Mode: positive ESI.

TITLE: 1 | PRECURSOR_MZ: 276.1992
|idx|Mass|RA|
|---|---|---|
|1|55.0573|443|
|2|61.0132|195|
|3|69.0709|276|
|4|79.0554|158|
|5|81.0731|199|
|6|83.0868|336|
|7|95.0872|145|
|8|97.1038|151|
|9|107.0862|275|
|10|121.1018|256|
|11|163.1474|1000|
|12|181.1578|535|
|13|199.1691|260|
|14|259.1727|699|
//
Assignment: Low-mass fragments fit 95.0872 C7H11+, 83.0868 C6H11+, 79.0554 C6H7+, 69.0709 C5H9+. Eluted at 347 s.

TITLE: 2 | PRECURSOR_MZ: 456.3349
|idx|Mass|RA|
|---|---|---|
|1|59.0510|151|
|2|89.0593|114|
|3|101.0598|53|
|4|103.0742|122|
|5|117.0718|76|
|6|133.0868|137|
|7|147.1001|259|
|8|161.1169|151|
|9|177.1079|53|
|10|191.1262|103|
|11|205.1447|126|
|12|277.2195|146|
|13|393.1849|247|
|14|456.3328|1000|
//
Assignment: Low-mass fragments fit 89.0593 C4H9O2+. Eluted at 347 s.

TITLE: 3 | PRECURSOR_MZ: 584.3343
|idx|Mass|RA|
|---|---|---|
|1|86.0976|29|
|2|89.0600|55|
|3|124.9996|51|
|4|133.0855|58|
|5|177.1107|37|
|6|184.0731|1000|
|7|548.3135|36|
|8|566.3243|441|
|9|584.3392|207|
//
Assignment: Tentatively the lipid LPC 22:6;O (C30H50NO8P, [M+H]+). Eluted at 353 s.
Peak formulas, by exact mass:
- m/z 584.3392 C30H51NO8P+ (precursor)
- m/z 566.3243 C30H49NO7P+ (H2O lost)
- m/z 184.0731 C5H15NO4P+
- m/z 124.9996 C2H6O4P+

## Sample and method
Source: Homo sapiens
Acquired on: Q-Tof Premier
Study design: Serum metabolomics of human samples analysed by LC-MS on a Q-Tof Premier.
Material: serum
Method: Q-Tof Premier
Dataset: serum metabolomics
